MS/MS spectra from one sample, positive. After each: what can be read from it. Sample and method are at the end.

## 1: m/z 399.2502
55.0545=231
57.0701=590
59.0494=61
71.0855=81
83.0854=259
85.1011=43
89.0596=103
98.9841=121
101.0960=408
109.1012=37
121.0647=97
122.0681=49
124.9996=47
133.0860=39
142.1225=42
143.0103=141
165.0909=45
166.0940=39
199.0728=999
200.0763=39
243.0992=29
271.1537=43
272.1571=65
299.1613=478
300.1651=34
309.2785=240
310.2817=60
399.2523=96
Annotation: Likely Tri(butoxyethyl)phosphate, CCCCOCCOP(=O)(OCCOCCCC)OCCOCCCC (C18H39O7P, [M+H]+). (p = 0.78). Retention 7.1 min.
Structure candidates for C18H39O7P [M+H]+, most likely first: 0.78 Tri(butoxyethyl)phosphate, CCCCOCCOP(=O)(OCCOCCCC)OCCOCCCC; 0.22 not listed
Peak formulas, by exact mass: 399.2523 C18H40O7P+ precursor; 299.1613 C12H28O6P+ (*OP(=O)(OCCOCCCC)OCCOCCCC); 199.0728 C6H16O5P+; 165.0909 C10H13O2+; 143.0103 C2H8O5P+; 124.9996 C2H6O4P+; 121.0647 C8H9O+; 101.0960 C6H13O+ (*CCOCCCC); 98.9841 H4O4P+; 89.0596 C4H9O2+; 85.1011 C6H13+; 83.0854 C6H11+; 71.0855 C5H11+; 59.0494 C3H7O+; 57.0701 C4H9+ (*CCCC); 55.0545 C4H7+

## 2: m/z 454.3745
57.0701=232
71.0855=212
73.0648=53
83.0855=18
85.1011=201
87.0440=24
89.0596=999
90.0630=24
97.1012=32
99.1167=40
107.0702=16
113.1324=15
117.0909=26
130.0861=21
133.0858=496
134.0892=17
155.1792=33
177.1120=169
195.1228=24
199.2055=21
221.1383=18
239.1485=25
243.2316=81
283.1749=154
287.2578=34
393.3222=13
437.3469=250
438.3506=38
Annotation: [M+NH4]+ of C23H48O7; a weak lead is CCCCCCCCCCCOCCOCCOCCOCCOCCOCCO or something close to it. Likely class: Organooxygen compounds. (p = 0.67). Retention 6.9 min.
Structure candidates for C23H48O7 [M+NH4]+, most likely first: 0.67 CCCCCCCCCCCOCCOCCOCCOCCOCCOCCO; 0.33 not listed
Peak formulas, by exact mass: 437.3469 C23H49O7+ loss of NH3; 283.1749 C12H27O7+; 243.2316 C15H31O2+; 177.1120 C8H17O4+; 133.0858 C6H13O3+; 99.1167 C7H15+; 89.0596 C4H9O2+; 85.1011 C6H13+; 73.0648 C4H9O+; 71.0855 C5H11+; 57.0701 C4H9+

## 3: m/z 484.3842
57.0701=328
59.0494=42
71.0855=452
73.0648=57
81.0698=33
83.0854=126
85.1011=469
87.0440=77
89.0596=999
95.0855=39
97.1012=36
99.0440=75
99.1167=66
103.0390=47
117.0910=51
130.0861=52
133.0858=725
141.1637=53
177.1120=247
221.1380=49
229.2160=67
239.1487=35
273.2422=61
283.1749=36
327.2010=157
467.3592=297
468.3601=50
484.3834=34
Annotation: [M+NH4]+ of C24H50O8; a weak lead is CCCCCCCCCCOCCOCCOCCOCCOCCOCCOCCO or something close to it. Likely class: Organooxygen compounds. (p = 0.67). Retention 6.3 min.
Structure candidates for C24H50O8 [M+NH4]+, most likely first: 0.67 CCCCCCCCCCOCCOCCOCCOCCOCCOCCOCCO; 0.33 not listed
Peak formulas, by exact mass: 484.3834 C24H54NO8+ precursor; 327.2010 C14H31O8+; 229.2160 C14H29O2+; 221.1380 C10H21O5+; 177.1120 C8H17O4+; 141.1637 C10H21+; 133.0858 C6H13O3+; 117.0910 C6H13O2+; 103.0390 C4H7O3+; 99.1167 C7H15+; 99.0440 C5H7O2+; 89.0596 C4H9O2+; 87.0440 C4H7O2+; 85.1011 C6H13+; 83.0854 C6H11+; 73.0648 C4H9O+; 71.0855 C5H11+; 59.0494 C3H7O+; 57.0701 C4H9+

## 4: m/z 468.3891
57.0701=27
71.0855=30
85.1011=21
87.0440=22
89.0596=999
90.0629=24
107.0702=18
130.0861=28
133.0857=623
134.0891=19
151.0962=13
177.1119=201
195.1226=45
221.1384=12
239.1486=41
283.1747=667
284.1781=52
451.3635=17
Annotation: C24H54NO7+; most likely C24H50O7 as [M+NH4]+. No structure assigned. (p = 0.84). Retention 7.2 min.
Structure candidates for C24H50O7 [M+NH4]+, most likely first: 0.38 Hexaethylene glycol monododecyl ether, CCCCCCCCCCCCOCCOCCOCCOCCOCCOCCO; 0.05 CCCCCCCCCCC(C)OCCOCCOCCOCCOCCOCCO (in silico); 0.57 not listed
Peak formulas, by exact mass: 283.1747 C12H27O7+; 239.1486 C10H23O6+; 195.1226 C8H19O5+

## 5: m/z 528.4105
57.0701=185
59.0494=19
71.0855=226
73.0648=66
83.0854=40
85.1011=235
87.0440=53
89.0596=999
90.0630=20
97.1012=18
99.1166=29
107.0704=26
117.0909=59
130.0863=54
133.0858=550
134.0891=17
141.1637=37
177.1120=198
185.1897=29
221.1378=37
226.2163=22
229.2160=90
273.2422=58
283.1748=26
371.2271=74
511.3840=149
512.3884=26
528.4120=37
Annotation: Likely CCCCCCCCCCOCCOCCOCCOCCOCCOCCOCCOCCO or a close isomer (C26H54O9, [M+NH4]+). Likely class: Organooxygen compounds. (p = 0.71). Retention 6.6 min.
Structure candidates for C26H54O9 [M+NH4]+, most likely first: 0.71 CCCCCCCCCCOCCOCCOCCOCCOCCOCCOCCOCCO; 0.29 not listed
Peak formulas, by exact mass: 528.4120 C26H58NO9+ precursor; 511.3840 C26H55O9+ loss of NH3; 371.2271 C16H35O9+; 273.2422 C16H33O3+; 229.2160 C14H29O2+; 177.1120 C8H17O4+; 133.0858 C6H13O3+; 117.0909 C6H13O2+; 89.0596 C4H9O2+; 87.0440 C4H7O2+; 85.1011 C6H13+; 73.0648 C4H9O+; 71.0855 C5H11+; 57.0701 C4H9+

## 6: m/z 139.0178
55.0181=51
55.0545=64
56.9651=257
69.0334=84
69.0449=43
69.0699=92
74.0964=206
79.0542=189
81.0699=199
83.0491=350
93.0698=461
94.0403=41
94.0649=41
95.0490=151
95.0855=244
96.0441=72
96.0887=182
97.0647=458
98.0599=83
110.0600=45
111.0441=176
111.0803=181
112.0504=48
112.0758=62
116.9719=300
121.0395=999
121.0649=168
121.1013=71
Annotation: Fragments with one fitting formula: 55.0545 C4H7+. Retention 6.6 min.

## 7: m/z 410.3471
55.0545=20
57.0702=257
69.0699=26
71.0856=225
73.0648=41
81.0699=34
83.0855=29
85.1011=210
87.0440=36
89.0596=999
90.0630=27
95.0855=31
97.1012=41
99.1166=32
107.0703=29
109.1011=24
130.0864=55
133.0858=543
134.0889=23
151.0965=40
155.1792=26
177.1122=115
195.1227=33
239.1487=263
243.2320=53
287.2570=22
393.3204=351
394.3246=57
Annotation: [M+NH4]+ of C21H44O6; a weak lead is 2-[2-[2-[2-(2-undecoxyethoxy)ethoxy]ethoxy]ethoxy]ethanol, CCCCCCCCCCCOCCOCCOCCOCCOCCO or something close to it. (p = 0.56). Retention 7.1 min.
Structure candidates for C21H44O6 [M+NH4]+, most likely first: 0.56 2-[2-[2-[2-(2-undecoxyethoxy)ethoxy]ethoxy]ethoxy]ethanol, CCCCCCCCCCCOCCOCCOCCOCCOCCO; 0.06 CC(C)CCCCCCCCOCCOCCOCCOCCOCCO; 0.05 CCCCCCCC(C)CCOCCOCCOCCOCCOCCO; 0.05 CCC(C)CCCCCCCOCCOCCOCCOCCOCCO; 0.28 not listed
Peak formulas, by exact mass: 393.3204 C21H45O6+ loss of NH3; 239.1487 C10H23O6+; 97.1012 C7H13+; 85.1011 C6H13+; 73.0648 C4H9O+; 71.0856 C5H11+; 57.0702 C4H9+

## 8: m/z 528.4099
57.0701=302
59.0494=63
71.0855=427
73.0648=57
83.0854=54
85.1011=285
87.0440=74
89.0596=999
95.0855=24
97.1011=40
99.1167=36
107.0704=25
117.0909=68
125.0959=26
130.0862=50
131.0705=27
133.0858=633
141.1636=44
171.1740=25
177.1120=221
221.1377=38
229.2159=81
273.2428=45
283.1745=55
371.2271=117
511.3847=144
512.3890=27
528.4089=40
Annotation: Likely CCCCCCCCCCOCCOCCOCCOCCOCCOCCOCCOCCO or a close isomer (C26H54O9, [M+NH4]+). (p = 0.70). Retention 6.4 min.
Structure candidates for C26H54O9 [M+NH4]+, most likely first: 0.70 CCCCCCCCCCOCCOCCOCCOCCOCCOCCOCCOCCO; 0.30 not listed
Peak formulas, by exact mass: 528.4089 C26H58NO9+ precursor; 511.3847 C26H55O9+ loss of NH3; 371.2271 C16H35O9+; 283.1745 C12H27O7+; 273.2428 C16H33O3+; 229.2159 C14H29O2+; 177.1120 C8H17O4+; 141.1636 C10H21+; 133.0858 C6H13O3+; 117.0909 C6H13O2+; 89.0596 C4H9O2+; 87.0440 C4H7O2+; 85.1011 C6H13+; 83.0854 C6H11+; 73.0648 C4H9O+; 71.0855 C5H11+; 59.0494 C3H7O+; 57.0701 C4H9+

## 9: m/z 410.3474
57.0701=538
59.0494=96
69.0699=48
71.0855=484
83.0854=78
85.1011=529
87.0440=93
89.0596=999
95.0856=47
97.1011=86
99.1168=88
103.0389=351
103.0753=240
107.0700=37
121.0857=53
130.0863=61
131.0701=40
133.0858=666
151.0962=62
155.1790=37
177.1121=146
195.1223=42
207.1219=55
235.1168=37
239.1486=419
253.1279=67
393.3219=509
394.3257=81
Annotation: [M+NH4]+ of C21H44O6; a weak lead is 2-[2-[2-[2-(2-undecoxyethoxy)ethoxy]ethoxy]ethoxy]ethanol, CCCCCCCCCCCOCCOCCOCCOCCOCCO or something close to it. (p = 0.55). Retention 6.6 min.
Structure candidates for C21H44O6 [M+NH4]+, most likely first: 0.55 2-[2-[2-[2-(2-undecoxyethoxy)ethoxy]ethoxy]ethoxy]ethanol, CCCCCCCCCCCOCCOCCOCCOCCOCCO; 0.06 CC(C)CCCCCCCCOCCOCCOCCOCCOCCO; 0.05 CCCCCCCC(C)CCOCCOCCOCCOCCOCCO; 0.05 CCC(C)CCCCCCCOCCOCCOCCOCCOCCO; 0.29 not listed
Peak formulas, by exact mass: 393.3219 C21H45O6+ loss of NH3; 239.1486 C10H23O6+; 207.1219 C9H19O5+; 195.1223 C8H19O5+; 151.0962 C6H15O4+; 131.0701 C6H11O3+; 121.0857 C5H13O3+; 103.0753 C5H11O2+; 103.0389 C4H7O3+; 99.1168 C7H15+; 97.1011 C7H13+; 95.0856 C7H11+; 87.0440 C4H7O2+; 85.1011 C6H13+; 83.0854 C6H11+; 71.0855 C5H11+; 69.0699 C5H9+; 59.0494 C3H7O+; 57.0701 C4H9+

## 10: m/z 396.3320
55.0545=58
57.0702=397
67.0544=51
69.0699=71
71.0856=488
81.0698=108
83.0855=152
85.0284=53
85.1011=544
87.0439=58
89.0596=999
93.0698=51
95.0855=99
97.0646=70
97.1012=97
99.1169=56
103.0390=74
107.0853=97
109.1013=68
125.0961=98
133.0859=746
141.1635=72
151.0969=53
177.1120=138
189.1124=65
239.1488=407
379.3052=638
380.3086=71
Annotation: [M+NH4]+ of C20H42O6; a weak lead is 2-[2-[2-[2-(2-decoxyethoxy)ethoxy]ethoxy]ethoxy]ethanol, CCCCCCCCCCOCCOCCOCCOCCOCCO or something close to it. Likely class: Organooxygen compounds. (p = 0.50). Retention 6.3 min.
Structure candidates for C20H42O6 [M+NH4]+, most likely first: 0.50 2-[2-[2-[2-(2-decoxyethoxy)ethoxy]ethoxy]ethoxy]ethanol, CCCCCCCCCCOCCOCCOCCOCCOCCO; 0.06 CCCCC(C)CCCCOCCOCCOCCOCCOCCO; 0.05 CCCCCCC(C)CCOCCOCCOCCOCCOCCO; 0.04 CC(C)CCCCCCCOCCOCCOCCOCCOCCO; 0.04 CCCCCC(C)CCCOCCOCCOCCOCCOCCO; 0.31 not listed
Peak formulas, by exact mass: 379.3052 C20H43O6+ loss of NH3; 239.1488 C10H23O6+; 189.1124 C9H17O4+; 177.1120 C8H17O4+; 151.0969 C6H15O4+; 141.1635 C10H21+; 133.0859 C6H13O3+; 125.0961 C8H13O+; 109.1013 C8H13+; 107.0853 C8H11+; 103.0390 C4H7O3+; 99.1169 C7H15+; 97.1012 C7H13+; 97.0646 C6H9O+; 95.0855 C7H11+; 93.0698 C7H9+; 89.0596 C4H9O2+; 87.0439 C4H7O2+; 85.1011 C6H13+; 85.0284 C4H5O2+; 83.0855 C6H11+; 81.0698 C6H9+; 71.0856 C5H11+; 69.0699 C5H9+; 67.0544 C5H7+; 57.0702 C4H9+; 55.0545 C4H7+

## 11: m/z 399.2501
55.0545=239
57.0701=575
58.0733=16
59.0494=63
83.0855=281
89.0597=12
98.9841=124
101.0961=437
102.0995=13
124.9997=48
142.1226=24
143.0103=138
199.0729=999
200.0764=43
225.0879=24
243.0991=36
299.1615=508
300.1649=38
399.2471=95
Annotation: Likely Tri(butoxyethyl)phosphate, CCCCOCCOP(=O)(OCCOCCCC)OCCOCCCC (C18H39O7P, [M+H]+). (p = 0.80). Retention 6.9 min.
Structure candidates for C18H39O7P [M+H]+, most likely first: 0.80 Tri(butoxyethyl)phosphate, CCCCOCCOP(=O)(OCCOCCCC)OCCOCCCC; 0.20 not listed
Peak formulas, by exact mass: 399.2471 C18H40O7P+ precursor; 299.1615 C12H28O6P+ (*OP(=O)(OCCOCCCC)OCCOCCCC); 199.0729 C6H16O5P+; 143.0103 C2H8O5P+; 124.9997 C2H6O4P+; 101.0961 C6H13O+ (*CCOCCCC); 98.9841 H4O4P+; 83.0855 C6H11+; 59.0494 C3H7O+; 57.0701 C4H9+ (*CCCC); 55.0545 C4H7+

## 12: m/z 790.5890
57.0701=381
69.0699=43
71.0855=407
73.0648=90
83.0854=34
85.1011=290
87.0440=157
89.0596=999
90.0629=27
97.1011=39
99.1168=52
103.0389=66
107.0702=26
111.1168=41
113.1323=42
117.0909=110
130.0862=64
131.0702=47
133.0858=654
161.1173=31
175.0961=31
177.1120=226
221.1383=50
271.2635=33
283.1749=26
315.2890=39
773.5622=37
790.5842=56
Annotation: C39H84NO14+; most likely C39H80O14 as [M+NH4]+. No structure assigned. (p = 0.90). Retention 7.2 min.
Structure candidates for C39H80O14 [M+NH4]+, most likely first: 0.26 CCCCCCCCCCCCCOCCOCCOCCOCCOCCOCCOCCOCCOCCOCCOCCOCCOCCO; 0.05 CC(C)CCCCCCCCCCOCCOCCOCCOCCOCCOCCOCCOCCOCCOCCOCCOCCOCCO; 0.69 not listed
Peak formulas, by exact mass: 790.5842 C39H84NO14+ precursor; 221.1383 C10H21O5+; 177.1120 C8H17O4+; 133.0858 C6H13O3+; 131.0702 C6H11O3+; 117.0909 C6H13O2+; 113.1323 C8H17+; 111.1168 C8H15+; 103.0389 C4H7O3+; 99.1168 C7H15+; 89.0596 C4H9O2+; 87.0440 C4H7O2+; 85.1011 C6H13+; 73.0648 C4H9O+; 71.0855 C5H11+; 69.0699 C5H9+; 57.0701 C4H9+

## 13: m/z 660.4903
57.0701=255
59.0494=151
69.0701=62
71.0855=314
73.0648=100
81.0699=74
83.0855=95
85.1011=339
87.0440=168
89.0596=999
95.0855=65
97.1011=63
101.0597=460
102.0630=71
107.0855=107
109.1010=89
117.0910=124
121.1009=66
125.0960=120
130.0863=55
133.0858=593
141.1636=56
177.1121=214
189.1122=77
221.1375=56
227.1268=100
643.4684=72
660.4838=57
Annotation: [M+NH4]+ of C32H66O12; a weak lead is CCCCCCCCCCOCCOCCOCCOCCOCCOCCOCCOCCOCCOCCOCCO or something close to it. Likely class: Organooxygen compounds. (p = 0.56). Retention 6.4 min.
Structure candidates for C32H66O12 [M+NH4]+, most likely first: 0.56 CCCCCCCCCCOCCOCCOCCOCCOCCOCCOCCOCCOCCOCCOCCO; 0.44 not listed
Peak formulas, by exact mass: 660.4838 C32H70NO12+ precursor; 227.1268 C12H19O4+; 221.1375 C10H21O5+; 189.1122 C9H17O4+; 177.1121 C8H17O4+; 141.1636 C10H21+; 133.0858 C6H13O3+; 125.0960 C8H13O+; 121.1009 C9H13+; 117.0910 C6H13O2+; 109.1010 C8H13+; 107.0855 C8H11+; 101.0597 C5H9O2+; 97.1011 C7H13+; 95.0855 C7H11+; 89.0596 C4H9O2+; 87.0440 C4H7O2+; 85.1011 C6H13+; 83.0855 C6H11+; 81.0699 C6H9+; 73.0648 C4H9O+; 71.0855 C5H11+; 69.0701 C5H9+; 59.0494 C3H7O+; 57.0701 C4H9+

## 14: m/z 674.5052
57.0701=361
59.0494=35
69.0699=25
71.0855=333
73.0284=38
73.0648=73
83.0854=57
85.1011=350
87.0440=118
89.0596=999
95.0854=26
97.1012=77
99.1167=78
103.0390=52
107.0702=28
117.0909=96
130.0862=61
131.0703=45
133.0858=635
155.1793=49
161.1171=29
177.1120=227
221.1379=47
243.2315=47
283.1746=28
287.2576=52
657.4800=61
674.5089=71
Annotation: [M+NH4]+ of C33H68O12; a weak lead is CCCCCCCCCCCOCCOCCOCCOCCOCCOCCOCCOCCOCCOCCOCCO or something close to it. (p = 0.59). Retention 6.6 min.
Structure candidates for C33H68O12 [M+NH4]+, most likely first: 0.59 CCCCCCCCCCCOCCOCCOCCOCCOCCOCCOCCOCCOCCOCCOCCO; 0.41 not listed
Peak formulas, by exact mass: 674.5089 C33H72NO12+ precursor; 657.4800 C33H69O12+ loss of NH3; 287.2576 C17H35O3+; 243.2315 C15H31O2+; 221.1379 C10H21O5+; 177.1120 C8H17O4+; 155.1793 C11H23+; 133.0858 C6H13O3+; 131.0703 C6H11O3+; 117.0909 C6H13O2+; 103.0390 C4H7O3+; 99.1167 C7H15+; 97.1012 C7H13+; 89.0596 C4H9O2+; 87.0440 C4H7O2+; 85.1011 C6H13+; 83.0854 C6H11+; 73.0648 C4H9O+; 71.0855 C5H11+; 57.0701 C4H9+

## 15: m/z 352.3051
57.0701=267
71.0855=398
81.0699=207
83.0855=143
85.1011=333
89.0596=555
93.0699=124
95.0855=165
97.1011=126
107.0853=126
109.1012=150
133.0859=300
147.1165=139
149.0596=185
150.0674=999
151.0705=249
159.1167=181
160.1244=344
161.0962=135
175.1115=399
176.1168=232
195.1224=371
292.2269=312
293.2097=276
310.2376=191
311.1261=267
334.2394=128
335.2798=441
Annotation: C18H42NO5+; most likely C18H38O5 as [M+NH4]+. No structure assigned. A better scan would help confirm this. (p = 0.81). Retention 6.3 min.
Structure candidates for C18H38O5 [M+NH4]+, most likely first: 0.07 2-[2-[2-(2-decoxyethoxy)ethoxy]ethoxy]ethanol, CCCCCCCCCCOCCOCCOCCOCCO; 0.04 CCCCCCCCOCC(C)OCC(C)OCCOCCO (in silico); 0.03 CCCCC(CC)COCC(C)OCC(C)OCCOCCO (in silico); 0.86 not listed
Peak formulas, by exact mass: 335.2798 C18H39O5+ loss of NH3; 195.1224 C8H19O5+; 160.1244 C12H16+•; 159.1167 C12H15+; 147.1165 C11H15+; 109.1012 C8H13+; 107.0853 C8H11+; 97.1011 C7H13+; 95.0855 C7H11+; 93.0699 C7H9+; 85.1011 C6H13+; 83.0855 C6H11+; 81.0699 C6H9+; 71.0855 C5H11+; 57.0701 C4H9+

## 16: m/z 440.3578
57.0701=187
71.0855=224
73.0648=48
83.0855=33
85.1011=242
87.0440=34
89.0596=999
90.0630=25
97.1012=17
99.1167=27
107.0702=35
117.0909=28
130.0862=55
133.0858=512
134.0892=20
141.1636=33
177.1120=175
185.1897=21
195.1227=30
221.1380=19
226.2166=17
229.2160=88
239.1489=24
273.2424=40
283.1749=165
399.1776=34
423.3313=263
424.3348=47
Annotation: [M+NH4]+ of C22H46O7; a weak lead is CCCCCCCCCCOCCOCCOCCOCCOCCOCCO or something close to it. Likely class: Organooxygen compounds. (p = 0.64). Retention 6.6 min.
Structure candidates for C22H46O7 [M+NH4]+, most likely first: 0.64 CCCCCCCCCCOCCOCCOCCOCCOCCOCCO; 0.06 CC(C)CCCCCCCOCCOCCOCCOCCOCCOCCO; 0.30 not listed
Peak formulas, by exact mass: 423.3313 C22H47O7+ loss of NH3; 283.1749 C12H27O7+; 229.2160 C14H29O2+; 177.1120 C8H17O4+; 133.0858 C6H13O3+; 89.0596 C4H9O2+; 85.1011 C6H13+; 73.0648 C4H9O+; 71.0855 C5H11+; 57.0701 C4H9+

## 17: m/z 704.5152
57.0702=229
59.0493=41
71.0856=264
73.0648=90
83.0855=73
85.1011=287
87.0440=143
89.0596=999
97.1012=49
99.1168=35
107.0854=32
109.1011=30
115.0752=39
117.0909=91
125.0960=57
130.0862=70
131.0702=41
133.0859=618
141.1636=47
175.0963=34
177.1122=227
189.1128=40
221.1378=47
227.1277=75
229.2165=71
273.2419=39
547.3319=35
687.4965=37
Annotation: [M+NH4]+ of C34H70O13; a weak lead is CCCCCCCCCCOCCOCCOCCOCCOCCOCCOCCOCCOCCOCCOCCOCCO or something close to it. (p = 0.56). Retention 6.4 min.
Structure candidates for C34H70O13 [M+NH4]+, most likely first: 0.56 CCCCCCCCCCOCCOCCOCCOCCOCCOCCOCCOCCOCCOCCOCCOCCO; 0.44 not listed
Peak formulas, by exact mass: 229.2165 C14H29O2+; 227.1277 C12H19O4+; 221.1378 C10H21O5+; 177.1122 C8H17O4+; 141.1636 C10H21+; 133.0859 C6H13O3+; 131.0702 C6H11O3+; 125.0960 C8H13O+; 117.0909 C6H13O2+; 97.1012 C7H13+; 89.0596 C4H9O2+; 87.0440 C4H7O2+; 85.1011 C6H13+; 83.0855 C6H11+; 73.0648 C4H9O+; 71.0856 C5H11+; 59.0493 C3H7O+; 57.0702 C4H9+

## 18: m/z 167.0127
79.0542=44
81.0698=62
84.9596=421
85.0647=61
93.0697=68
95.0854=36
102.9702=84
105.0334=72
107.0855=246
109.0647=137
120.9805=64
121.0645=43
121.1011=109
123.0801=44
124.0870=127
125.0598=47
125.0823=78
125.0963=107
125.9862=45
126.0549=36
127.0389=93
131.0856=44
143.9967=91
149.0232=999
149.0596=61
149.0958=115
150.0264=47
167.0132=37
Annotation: Likely inorganic or metal-containing ion. A better scan would help confirm this. (p = 0.78). Retention 6.3 min.

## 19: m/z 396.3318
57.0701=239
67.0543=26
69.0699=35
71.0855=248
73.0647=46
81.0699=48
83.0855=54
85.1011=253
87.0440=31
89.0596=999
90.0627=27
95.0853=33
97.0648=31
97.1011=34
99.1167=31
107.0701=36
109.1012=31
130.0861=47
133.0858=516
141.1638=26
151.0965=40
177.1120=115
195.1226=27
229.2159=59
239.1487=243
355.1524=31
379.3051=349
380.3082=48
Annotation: [M+NH4]+ of C20H42O6; a weak lead is 2-[2-[2-[2-(2-decoxyethoxy)ethoxy]ethoxy]ethoxy]ethanol, CCCCCCCCCCOCCOCCOCCOCCOCCO or something close to it. Likely class: Organooxygen compounds. (p = 0.52). Retention 6.6 min.
Structure candidates for C20H42O6 [M+NH4]+, most likely first: 0.52 2-[2-[2-[2-(2-decoxyethoxy)ethoxy]ethoxy]ethoxy]ethanol, CCCCCCCCCCOCCOCCOCCOCCOCCO; 0.06 CCCCC(C)CCCCOCCOCCOCCOCCOCCO; 0.05 CCCCCCC(C)CCOCCOCCOCCOCCOCCO; 0.04 CC(C)CCCCCCCOCCOCCOCCOCCOCCO; 0.04 CCCCCC(C)CCCOCCOCCOCCOCCOCCO; 0.29 not listed
Peak formulas, by exact mass: 379.3051 C20H43O6+ loss of NH3; 239.1487 C10H23O6+; 177.1120 C8H17O4+; 151.0965 C6H15O4+; 133.0858 C6H13O3+; 89.0596 C4H9O2+; 85.1011 C6H13+; 83.0855 C6H11+; 81.0699 C6H9+; 73.0647 C4H9O+; 71.0855 C5H11+; 57.0701 C4H9+

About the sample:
Source given for the study: built environment
Mass spectrometer: Q Exactive
Sample: setting: teaching building; surface location: floor_addIfOfficeOrLab; material: metal surface swab; extract: 50% ethanol; method: C18 positive ESI Q Exactive Plus
Title: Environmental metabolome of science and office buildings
Tags: built environment
